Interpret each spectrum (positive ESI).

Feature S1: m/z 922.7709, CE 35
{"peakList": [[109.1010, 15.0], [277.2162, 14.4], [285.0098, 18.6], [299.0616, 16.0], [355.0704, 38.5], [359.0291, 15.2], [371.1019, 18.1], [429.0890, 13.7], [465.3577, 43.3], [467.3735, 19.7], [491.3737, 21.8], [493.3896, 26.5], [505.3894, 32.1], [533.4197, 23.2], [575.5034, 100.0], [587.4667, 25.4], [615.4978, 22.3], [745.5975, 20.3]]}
Small ions: 109.1010 C8H13+. RT = 8.7 min

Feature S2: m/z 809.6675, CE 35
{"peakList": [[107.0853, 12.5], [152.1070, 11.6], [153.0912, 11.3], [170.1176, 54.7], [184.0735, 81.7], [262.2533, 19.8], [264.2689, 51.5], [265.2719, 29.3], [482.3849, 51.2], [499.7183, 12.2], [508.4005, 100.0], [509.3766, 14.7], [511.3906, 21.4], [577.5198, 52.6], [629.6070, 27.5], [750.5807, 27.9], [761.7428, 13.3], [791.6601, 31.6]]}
Small ions: 170.1176 C9H16NO2+, 153.0912 C9H13O2+, 152.1070 C9H14NO+, 107.0853 C8H11+. RT = 8.7 min

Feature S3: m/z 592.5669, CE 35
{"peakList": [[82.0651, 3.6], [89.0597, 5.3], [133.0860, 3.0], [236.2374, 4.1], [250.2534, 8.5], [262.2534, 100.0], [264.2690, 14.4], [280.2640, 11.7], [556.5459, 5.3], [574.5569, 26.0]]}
Precursor loses H2O to 574.5569. Tentatively the lipid Cer 38:2;O2 (C38H73NO3, [M+H]+). RT = 8.7 min

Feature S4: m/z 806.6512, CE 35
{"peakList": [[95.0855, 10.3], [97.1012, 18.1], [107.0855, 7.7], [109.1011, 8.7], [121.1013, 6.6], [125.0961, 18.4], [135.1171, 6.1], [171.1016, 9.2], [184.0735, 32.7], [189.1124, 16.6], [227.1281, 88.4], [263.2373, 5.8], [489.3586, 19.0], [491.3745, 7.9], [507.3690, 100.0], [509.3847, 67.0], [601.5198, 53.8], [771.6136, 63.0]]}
Precursor loses H2O + NH3 to 771.6136. Small ions: 171.1016 C9H15O3+, 135.1171 C10H15+, 125.0961 C8H13O+, 121.1013 C9H13+, 109.1011 C8H13+, 107.0855 C8H11+, 97.1012 C7H13+, 95.0855 C7H11+. RT = 8.7 min

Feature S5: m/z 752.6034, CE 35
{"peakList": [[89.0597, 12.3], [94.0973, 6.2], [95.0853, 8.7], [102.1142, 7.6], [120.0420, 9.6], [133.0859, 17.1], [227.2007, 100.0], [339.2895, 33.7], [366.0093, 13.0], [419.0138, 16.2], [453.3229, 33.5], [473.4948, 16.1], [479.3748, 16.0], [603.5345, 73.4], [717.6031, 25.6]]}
Ion formula probably C44H82NO8+. The spectrum may be mixed. RT = 8.7 min

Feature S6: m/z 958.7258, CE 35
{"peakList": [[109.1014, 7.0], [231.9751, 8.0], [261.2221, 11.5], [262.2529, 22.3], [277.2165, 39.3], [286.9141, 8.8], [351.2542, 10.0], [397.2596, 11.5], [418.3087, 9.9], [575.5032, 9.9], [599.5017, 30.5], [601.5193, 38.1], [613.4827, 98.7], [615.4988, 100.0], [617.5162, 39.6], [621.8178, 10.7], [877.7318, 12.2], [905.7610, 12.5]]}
Small ions: 109.1014 C8H13+. RT = 8.7 min

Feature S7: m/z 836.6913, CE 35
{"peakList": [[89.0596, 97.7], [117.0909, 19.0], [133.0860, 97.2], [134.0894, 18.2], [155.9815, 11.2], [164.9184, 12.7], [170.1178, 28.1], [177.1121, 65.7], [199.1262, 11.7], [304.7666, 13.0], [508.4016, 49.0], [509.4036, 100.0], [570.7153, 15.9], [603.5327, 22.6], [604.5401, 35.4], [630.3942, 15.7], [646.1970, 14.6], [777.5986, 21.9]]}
Small ions: 170.1178 C9H16NO2+, 117.0909 C6H13O2+, 89.0596 C4H9O2+. Commonly read as 89.0596 (polyethylene glycol unit), though other structures fit. The spectrum may be mixed. RT = 8.7 min

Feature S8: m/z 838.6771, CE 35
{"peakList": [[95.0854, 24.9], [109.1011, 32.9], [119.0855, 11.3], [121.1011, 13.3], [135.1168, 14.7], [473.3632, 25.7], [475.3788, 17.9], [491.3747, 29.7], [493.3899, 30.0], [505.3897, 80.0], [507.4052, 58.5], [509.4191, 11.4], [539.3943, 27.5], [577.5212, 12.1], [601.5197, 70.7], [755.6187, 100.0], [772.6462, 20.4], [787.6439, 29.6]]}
Ion formula C49H92NO9+; adduct and structure open. A better scan would help confirm this. RT = 8.7 min

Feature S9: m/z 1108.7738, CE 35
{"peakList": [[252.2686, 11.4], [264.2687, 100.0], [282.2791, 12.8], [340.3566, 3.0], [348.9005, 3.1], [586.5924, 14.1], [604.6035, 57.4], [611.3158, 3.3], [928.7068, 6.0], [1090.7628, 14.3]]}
Precursor loses H2O to 1090.7628. Ion C58H110NO18+, likely [M+H]+ of C58H109NO18; structure open. RT = 8.7 min.
Ranked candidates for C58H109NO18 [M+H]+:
- CCCCCCCCCCCCCC=CC(O)C(COC1OC(CO)C(OC2OC(CO)C(OC3OC(CO)C(O)C(O)C3O)C(O)C2O)C(O)C1O)NC(=O)CCCCCCCCCCCCCCCCCCCCC (29%)
- CCCCCCCCCCCCCC=CC(O)C(COC1OC(COC2OC(CO)C(OC3OC(CO)C(O)C(O)C3O)C(O)C2O)C(O)C(O)C1O)NC(=O)CCCCCCCCCCCCCCCCCCCCC (10%)
- iGb3Cer d18:1/22:0, CCCCCCCCCCCCCC=CC(O)C(COC1OC(CO)C(OC2OC(CO)C(O)C(OC3OC(CO)C(O)C(O)C3O)C2O)C(O)C1O)NC(=O)CCCCCCCCCCCCCCCCCCCCC (6%)
- none of these (55%)

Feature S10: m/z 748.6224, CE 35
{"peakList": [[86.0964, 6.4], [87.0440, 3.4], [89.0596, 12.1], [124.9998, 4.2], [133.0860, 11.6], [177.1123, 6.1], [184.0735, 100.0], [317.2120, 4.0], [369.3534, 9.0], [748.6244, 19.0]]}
Likely the lipid PC O-34:0 (C42H86NO7P, [M+H]+). The spectrum may be mixed. RT = 8.7 min

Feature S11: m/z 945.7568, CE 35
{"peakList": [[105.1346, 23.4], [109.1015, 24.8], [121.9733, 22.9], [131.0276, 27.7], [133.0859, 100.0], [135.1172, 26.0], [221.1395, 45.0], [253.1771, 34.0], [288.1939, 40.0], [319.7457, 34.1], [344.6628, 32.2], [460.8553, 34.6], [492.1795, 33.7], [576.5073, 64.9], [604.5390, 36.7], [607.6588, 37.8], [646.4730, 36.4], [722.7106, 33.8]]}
Small ions: 135.1172 C10H15+, 109.1015 C8H13+. RT = 8.7 min

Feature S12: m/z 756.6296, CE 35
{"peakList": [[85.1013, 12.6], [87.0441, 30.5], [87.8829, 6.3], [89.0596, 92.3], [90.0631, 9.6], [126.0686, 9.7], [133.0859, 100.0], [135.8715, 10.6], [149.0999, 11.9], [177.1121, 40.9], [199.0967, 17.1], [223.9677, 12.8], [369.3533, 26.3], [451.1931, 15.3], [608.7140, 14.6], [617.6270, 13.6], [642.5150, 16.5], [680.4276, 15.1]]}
Small ions: 89.0596 C4H9O2+, 87.0441 C4H7O2+, 85.1013 C6H13+. Commonly read as 89.0596 (polyethylene glycol unit), though other structures fit. The spectrum may be mixed. RT = 8.8 min

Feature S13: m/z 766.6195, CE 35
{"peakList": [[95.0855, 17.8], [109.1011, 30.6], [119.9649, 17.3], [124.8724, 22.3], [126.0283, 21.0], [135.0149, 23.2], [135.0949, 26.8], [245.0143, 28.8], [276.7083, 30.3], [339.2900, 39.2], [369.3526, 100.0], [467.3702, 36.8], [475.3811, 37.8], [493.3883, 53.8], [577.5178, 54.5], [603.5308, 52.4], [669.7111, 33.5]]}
Ion formula probably C45H84NO8+. A better scan would help confirm this. RT = 8.8 min

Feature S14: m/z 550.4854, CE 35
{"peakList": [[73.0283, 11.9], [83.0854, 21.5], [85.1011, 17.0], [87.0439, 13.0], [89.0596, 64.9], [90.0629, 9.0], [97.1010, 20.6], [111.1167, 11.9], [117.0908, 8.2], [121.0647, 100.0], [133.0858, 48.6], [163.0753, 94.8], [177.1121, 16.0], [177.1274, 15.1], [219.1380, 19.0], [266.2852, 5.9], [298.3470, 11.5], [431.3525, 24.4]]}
Ion C34H64NO4+, likely [M+NH4]+ of C34H60O4; structure open. The spectrum may be mixed. RT = 8.8 min

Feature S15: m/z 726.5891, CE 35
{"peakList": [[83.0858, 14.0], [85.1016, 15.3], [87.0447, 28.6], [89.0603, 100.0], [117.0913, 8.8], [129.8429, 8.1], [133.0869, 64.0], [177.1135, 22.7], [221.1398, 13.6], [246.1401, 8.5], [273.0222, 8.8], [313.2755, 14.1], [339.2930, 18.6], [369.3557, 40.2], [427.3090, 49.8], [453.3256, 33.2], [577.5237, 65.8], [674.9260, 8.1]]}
Ion formula C42H80NO8+; adduct and structure open. Likely class: Glycerolipids. A better scan would help confirm this. The spectrum may be mixed. RT = 8.8 min

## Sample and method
Species: Homo sapiens
Mass spectrometer: Obitrap ID-X Tribrid
Study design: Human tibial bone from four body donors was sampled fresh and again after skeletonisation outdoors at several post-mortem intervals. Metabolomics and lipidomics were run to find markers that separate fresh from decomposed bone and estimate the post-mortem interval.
Clinical group: deceased body donor
Decomposition stage: Fresh
Time: 2-10 days (fresh, pre-placement)
Method: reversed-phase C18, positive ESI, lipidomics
Material: tibial bone
Project: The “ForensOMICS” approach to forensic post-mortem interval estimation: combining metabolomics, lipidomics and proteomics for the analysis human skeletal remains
